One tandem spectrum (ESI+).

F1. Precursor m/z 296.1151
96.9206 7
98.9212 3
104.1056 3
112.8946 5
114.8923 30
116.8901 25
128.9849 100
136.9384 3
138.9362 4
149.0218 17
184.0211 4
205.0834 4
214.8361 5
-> Best ion formula, uncertain: C14H18NO6+. This scan alone may not settle the call. Much of the strong signal is not assigned to this ion. RT 0.4 min.

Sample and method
Organism or sample type: Homo sapiens
Preparation in this study: Serum lipid extraction.
Clinical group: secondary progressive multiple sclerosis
Material: serum
Method: LC-QTOF positive mode
Title: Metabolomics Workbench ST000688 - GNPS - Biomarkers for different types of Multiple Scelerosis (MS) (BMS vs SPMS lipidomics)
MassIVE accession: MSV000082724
